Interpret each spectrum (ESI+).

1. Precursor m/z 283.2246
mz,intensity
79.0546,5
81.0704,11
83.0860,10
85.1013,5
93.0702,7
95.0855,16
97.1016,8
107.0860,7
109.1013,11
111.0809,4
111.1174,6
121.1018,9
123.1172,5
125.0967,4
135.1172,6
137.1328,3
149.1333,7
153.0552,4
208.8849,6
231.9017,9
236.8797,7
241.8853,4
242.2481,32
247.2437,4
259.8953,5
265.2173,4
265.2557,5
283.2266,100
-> Ion formula probably C17H31O3+. Elutes at 10.7 min.
Assigned peaks: 79.0546: C6H7+; 81.0704: C6H9+; 83.0860: C6H11+; 85.1013: C6H13+; 93.0702: C7H9+; 95.0855: C7H11+; 97.1016: C7H13+; 107.0860: C8H11+; 109.1013: C8H13+; 111.0809: C7H11O+; 111.1174: C8H15+; 121.1018: C9H13+; 123.1172: C9H15+; 125.0967: C8H13O+; 135.1172: C10H15+; 137.1328: C10H17+; 149.1333: C11H17+; 265.2173: C17H29O2+; 283.2266: C17H31O3+ precursor

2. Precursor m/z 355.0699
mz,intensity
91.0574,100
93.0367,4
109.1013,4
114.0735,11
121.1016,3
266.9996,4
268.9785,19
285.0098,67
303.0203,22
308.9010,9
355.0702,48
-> Likely siloxane background ion. Elutes at 10.5 min.

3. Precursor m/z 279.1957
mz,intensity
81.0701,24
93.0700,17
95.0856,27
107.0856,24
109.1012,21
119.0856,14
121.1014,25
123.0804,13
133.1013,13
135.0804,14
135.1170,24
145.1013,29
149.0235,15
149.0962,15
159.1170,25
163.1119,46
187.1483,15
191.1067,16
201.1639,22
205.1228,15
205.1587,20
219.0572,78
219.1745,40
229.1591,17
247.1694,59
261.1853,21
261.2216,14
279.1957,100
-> The ion is C17H27O3+. Elutes at 10.2 min.
Assigned peaks: 81.0701: C6H9+; 93.0700: C7H9+; 95.0856: C7H11+; 107.0856: C8H11+; 109.1012: C8H13+; 119.0856: C9H11+; 121.1014: C9H13+; 123.0804: C8H11O+; 133.1013: C10H13+; 135.0804: C9H11O+; 135.1170: C10H15+; 145.1013: C11H13+; 149.0962: C10H13O+; 159.1170: C12H15+; 163.1119: C11H15O+; 187.1483: C14H19+; 191.1067: C12H15O2+; 201.1639: C15H21+; 205.1228: C13H17O2+; 205.1587: C14H21O+; 219.1745: C15H23O+; 229.1591: C16H21O+; 247.1694: C16H23O2+; 261.1853: C17H25O2+; 279.1957: C17H27O3+ precursor

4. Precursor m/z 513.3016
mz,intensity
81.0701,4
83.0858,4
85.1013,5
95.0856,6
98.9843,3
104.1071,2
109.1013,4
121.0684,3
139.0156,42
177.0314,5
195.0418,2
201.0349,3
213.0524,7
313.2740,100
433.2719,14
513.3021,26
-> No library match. Tentative formulas, best first: C29H46NaO4S+, score 0.10. Small ions: 95.0856 C7H11+, 85.1013 C6H13+. Elutes at 10.3 min.

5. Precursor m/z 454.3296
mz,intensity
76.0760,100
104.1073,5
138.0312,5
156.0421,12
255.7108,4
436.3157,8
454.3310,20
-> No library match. Tentative formulas, best first: C22H49NO6P+, score 0.85. Top candidate: [M+H]+ of C22H48NO6P. Under C22H49NO6P+: main product ions: 156.0421 C3H11NO4P+, 138.0312 C3H9NO3P+, 104.1073 C5H14NO+, 76.0760 C3H10NO+. Elutes at 10.4 min.

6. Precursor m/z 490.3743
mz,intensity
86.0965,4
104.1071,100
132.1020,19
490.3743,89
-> [M+H]+ of C26H51NO7; probably LDGCC 16:0, CCCCCCCCCCCCCCCC(=O)OCC(O)COC(OCC[N+](C)(C)C)C(=O)[O-] or a near isomer. Elutes at 10.4 min.
Assigned peaks: 104.1071: C5H14NO+; 132.1020: C6H14NO2+; 490.3743: C26H52NO7+ precursor
Chance of each structure for C26H51NO7 [M+H]+: 84% LDGCC 16:0, CCCCCCCCCCCCCCCC(=O)OCC(O)COC(OCC[N+](C)(C)C)C(=O)[O-]; 16% not listed

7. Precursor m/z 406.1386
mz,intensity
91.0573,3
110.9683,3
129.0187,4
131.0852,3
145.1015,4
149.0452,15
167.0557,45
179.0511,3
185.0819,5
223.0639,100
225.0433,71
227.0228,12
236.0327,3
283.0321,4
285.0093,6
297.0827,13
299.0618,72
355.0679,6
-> Likely siloxane background ion. Elutes at 10.5 min.

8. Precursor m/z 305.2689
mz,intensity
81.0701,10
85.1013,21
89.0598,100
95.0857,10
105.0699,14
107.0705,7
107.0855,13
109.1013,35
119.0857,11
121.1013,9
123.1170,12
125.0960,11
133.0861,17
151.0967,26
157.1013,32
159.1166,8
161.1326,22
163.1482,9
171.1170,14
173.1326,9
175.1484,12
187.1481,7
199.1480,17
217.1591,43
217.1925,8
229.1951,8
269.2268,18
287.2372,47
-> Tentatively 2-[2-(2-undecoxyethoxy)ethoxy]ethanol, CCCCCCCCCCCOCCOCCOCCO or a related isomer (C17H36O4, [M+H]+). Elutes at 10.7 min.
Assigned peaks: 81.0701: C6H9+; 85.1013: C6H13+; 95.0857: C7H11+; 105.0699: C8H9+; 107.0705: C4H11O3+; 107.0855: C8H11+; 109.1013: C8H13+; 119.0857: C9H11+; 121.1013: C9H13+; 123.1170: C9H15+; 125.0960: C8H13O+; 151.0967: C6H15O4+; 161.1326: C12H17+; 163.1482: C12H19+
Chance of each structure for C17H36O4 [M+H]+: 57% 2-[2-(2-undecoxyethoxy)ethoxy]ethanol, CCCCCCCCCCCOCCOCCOCCO; 4% 2-[2-[2-(8-methyldecoxy)ethoxy]ethoxy]ethanol, CCC(C)CCCCCCCOCCOCCOCCO; 39% not listed

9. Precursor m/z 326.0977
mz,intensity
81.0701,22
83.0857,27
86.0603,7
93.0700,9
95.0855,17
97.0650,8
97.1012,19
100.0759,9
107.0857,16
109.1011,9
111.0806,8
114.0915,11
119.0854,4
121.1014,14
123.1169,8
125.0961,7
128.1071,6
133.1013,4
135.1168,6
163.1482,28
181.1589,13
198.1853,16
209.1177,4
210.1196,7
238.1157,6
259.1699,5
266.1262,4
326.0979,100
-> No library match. Tentative formulas, best first: C16H21ClNO2S+, score 0.38. Small ions: 133.1013 C10H13+, 128.1071 C7H14NO+, 125.0961 C8H13O+, 123.1169 C9H15+, 121.1014 C9H13+, 119.0854 C9H11+, 114.0915 C6H12NO+, 111.0806 C7H11O+, 109.1011 C8H13+, 107.0857 C8H11+, 100.0759 C5H10NO+, 97.1012 C7H13+, 97.0650 C6H9O+, 95.0855 C7H11+, 93.0700 C7H9+, 86.0603 C4H8NO+, 83.0857 C6H11+, 81.0701 C6H9+. Elutes at 10.2 min.

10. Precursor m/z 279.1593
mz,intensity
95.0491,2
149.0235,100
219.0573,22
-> [M+H]+ of C16H22O4; probably Dibutyl phthalate, CCCCOC(=O)c1ccccc1C(=O)OCCCC or a near isomer. Elutes at 10.7 min.
Assigned peaks: 149.0235: C8H5O3+
Chance of each structure for C16H22O4 [M+H]+: 81% Dibutyl phthalate, CCCCOC(=O)c1ccccc1C(=O)OCCCC; 6% Diisobutyl phthalate, CC(C)COC(=O)c1ccccc1C(=O)OCC(C)C; 13% not listed

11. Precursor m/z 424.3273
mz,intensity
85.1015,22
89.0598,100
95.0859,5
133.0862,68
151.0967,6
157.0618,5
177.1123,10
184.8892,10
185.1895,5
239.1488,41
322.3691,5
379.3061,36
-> Ion formula probably C21H46NO7+. Elutes at 10.8 min.
Assigned peaks: 85.1015: C6H13+; 89.0598: C4H9O2+; 95.0859: C7H11+; 133.0862: C6H13O3+; 151.0967: C6H15O4+; 177.1123: C8H17O4+; 185.1895: C12H25O+; 239.1488: C10H23O6+; 379.3061: C20H43O6+
Chance of each structure for C21H42O7 [M+NH4]+: 13% CCCCCCCCCCOCCOCCOCCOCCOCCOC=O (in silico); 87% not listed

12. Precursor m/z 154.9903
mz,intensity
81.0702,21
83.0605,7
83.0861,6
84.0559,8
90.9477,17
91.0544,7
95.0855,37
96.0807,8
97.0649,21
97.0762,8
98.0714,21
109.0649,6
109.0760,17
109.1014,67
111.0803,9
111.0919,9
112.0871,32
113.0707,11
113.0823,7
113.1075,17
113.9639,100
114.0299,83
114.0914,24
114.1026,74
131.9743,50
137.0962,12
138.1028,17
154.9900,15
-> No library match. No formula scored well. Elutes at 10.8 min.

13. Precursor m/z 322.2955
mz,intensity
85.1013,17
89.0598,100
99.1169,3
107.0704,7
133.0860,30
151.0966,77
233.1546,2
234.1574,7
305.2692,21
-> Tentatively 2-[2-(2-undecoxyethoxy)ethoxy]ethanol, CCCCCCCCCCCOCCOCCOCCO or a related isomer (C17H36O4, [M+NH4]+). Elutes at 10.7 min.
Assigned peaks: 85.1013: C6H13+; 107.0704: C4H11O3+; 151.0966: C6H15O4+; 305.2692: C17H37O4+
Chance of each structure for C17H36O4 [M+NH4]+: 69% 2-[2-(2-undecoxyethoxy)ethoxy]ethanol, CCCCCCCCCCCOCCOCCOCCO; 7% 2-[2-[2-(9-methyldecoxy)ethoxy]ethoxy]ethanol, CC(C)CCCCCCCCOCCOCCOCCO; 24% not listed

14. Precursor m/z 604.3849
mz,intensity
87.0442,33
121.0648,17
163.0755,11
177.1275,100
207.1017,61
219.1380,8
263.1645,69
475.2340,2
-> Likely Cc1cc(CCC(=O)OCCOCCOCCOC(=O)CCc2cc(C)c(O)c(C(C)(C)C)c2)cc(C(C)(C)C)c1O (C34H50O8, [M+NH4]+). Elutes at 10.7 min.
Assigned peaks: 87.0442: C4H7O2+; 121.0648: C8H9O+; 163.0755: C10H11O2+; 177.1275: C12H17O+ from *Cc1cc(C)c(O)c(C(C)(C)C)c1; 207.1017: C12H15O3+; 219.1380: C14H19O2+ from *C(=O)CCc1cc(C)c(O)c(C(C)(C)C)c1; 263.1645: C16H23O3+ from *CCOC(=O)CCc1cc(C)c(O)c(C(C)(C)C)c1
Chance of each structure for C34H50O8 [M+NH4]+: 85% Cc1cc(CCC(=O)OCCOCCOCCOC(=O)CCc2cc(C)c(O)c(C(C)(C)C)c2)cc(C(C)(C)C)c1O; 15% not listed

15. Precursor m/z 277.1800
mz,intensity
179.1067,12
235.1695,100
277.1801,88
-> Ion C17H25O3+, likely [M+H]+ of C17H24O3; structure open. Elutes at 10.4 min.
Assigned peaks: 179.1067: C11H15O2+; 235.1695: C15H23O2+; 277.1801: C17H25O3+ precursor
Chance of each structure for C17H24O3 [M+H]+: 9% (3,6-ditert-butyl-2-formylphenyl) acetate, CC(=O)Oc1c(C(C)(C)C)ccc(C(C)(C)C)c1C=O; 4% (2,6-ditert-butyl-4-formylphenyl) acetate, CC(=O)Oc1c(C(C)(C)C)cc(C=O)cc1C(C)(C)C; 3% CC(=O)OC=C1C=C(C(C)(C)C)C(=O)C(C(C)(C)C)=C1; 84% not listed

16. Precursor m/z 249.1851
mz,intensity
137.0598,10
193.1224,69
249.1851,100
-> Likely 3',5'-Bis(tert-butyl)-4'-hydroxyacetophenone, CC(=O)c1cc(C(C)(C)C)c(O)c(C(C)(C)C)c1 (C16H24O2, [M+H]+). Elutes at 10.3 min.
Assigned peaks: 137.0598: C8H9O2+; 193.1224: C12H17O2+ from *c1cc(C(C)=O)cc(C(C)(C)C)c1O; 249.1851: C16H25O2+ precursor
Chance of each structure for C16H24O2 [M+H]+: 86% 3',5'-Bis(tert-butyl)-4'-hydroxyacetophenone, CC(=O)c1cc(C(C)(C)C)c(O)c(C(C)(C)C)c1; 4% 1-(3,5-dibutyl-4-hydroxyphenyl)ethanone, CCCCc1cc(C(C)=O)cc(CCCC)c1O; 10% not listed

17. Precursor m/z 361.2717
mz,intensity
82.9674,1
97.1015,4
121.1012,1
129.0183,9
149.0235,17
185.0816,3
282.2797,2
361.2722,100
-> The ion is C21H38NaO3+. This ion alone may not settle the call. Elutes at 10.8 min.

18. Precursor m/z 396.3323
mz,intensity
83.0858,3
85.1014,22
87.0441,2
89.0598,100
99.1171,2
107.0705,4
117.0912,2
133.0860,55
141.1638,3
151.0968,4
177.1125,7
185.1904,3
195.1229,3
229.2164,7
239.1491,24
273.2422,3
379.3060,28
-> Tentatively 2-[2-[2-[2-(2-decoxyethoxy)ethoxy]ethoxy]ethoxy]ethanol, CCCCCCCCCCOCCOCCOCCOCCOCCO or a related isomer (C20H42O6, [M+NH4]+). Elutes at 10.4 min.
Assigned peaks: 85.1014: C6H13+; 89.0598: C4H9O2+; 133.0860: C6H13O3+; 151.0968: C6H15O4+; 177.1125: C8H17O4+; 239.1491: C10H23O6+; 379.3060: C20H43O6+
Chance of each structure for C20H42O6 [M+NH4]+: 51% 2-[2-[2-[2-(2-decoxyethoxy)ethoxy]ethoxy]ethoxy]ethanol, CCCCCCCCCCOCCOCCOCCOCCOCCO; 6% CCCCC(C)CCCCOCCOCCOCCOCCOCCO; 5% CCCCCCC(C)CCOCCOCCOCCOCCOCCO; 4% CC(C)CCCCCCCOCCOCCOCCOCCOCCO; 4% CCCCCC(C)CCCOCCOCCOCCOCCOCCO; 30% not listed

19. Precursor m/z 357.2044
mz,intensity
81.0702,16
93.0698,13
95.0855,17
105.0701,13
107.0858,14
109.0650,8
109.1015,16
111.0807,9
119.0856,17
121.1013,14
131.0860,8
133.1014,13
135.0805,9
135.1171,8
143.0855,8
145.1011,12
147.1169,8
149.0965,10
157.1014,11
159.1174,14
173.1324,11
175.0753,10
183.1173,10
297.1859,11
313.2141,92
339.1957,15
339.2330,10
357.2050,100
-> Ion formula probably C20H30NaO4+. Elutes at 10.2 min.
Assigned peaks: 81.0702: C6H9+; 93.0698: C7H9+; 95.0855: C7H11+; 105.0701: C8H9+; 107.0858: C8H11+; 109.0650: C7H9O+; 109.1015: C8H13+; 111.0807: C7H11O+; 119.0856: C9H11+; 121.1013: C9H13+; 131.0860: C10H11+; 133.1014: C10H13+; 135.0805: C9H11O+; 135.1171: C10H15+; 143.0855: C11H11+; 145.1011: C11H13+; 147.1169: C11H15+; 149.0965: C10H13O+; 157.1014: C12H13+; 159.1174: C12H15+; 173.1324: C13H17+; 175.0753: C11H11O2+; 183.1173: C14H15+; 297.1859: C20H25O2+; 313.2141: C19H30NaO2+; 357.2050: C20H30NaO4+ precursor

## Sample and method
Source given for the study: environmental samples
Acquired on: Q Exactive
Preparation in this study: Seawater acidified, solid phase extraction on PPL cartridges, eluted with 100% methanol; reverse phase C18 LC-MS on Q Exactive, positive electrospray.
Sample: extract: solid phase extraction (PPL), methanol; setting: oxycline; method: C18 reverse phase, Q Exactive, positive ESI; material: dissolved organic matter from seawater (PPL extract)
Project: Lab ETNP 2017 and 2018
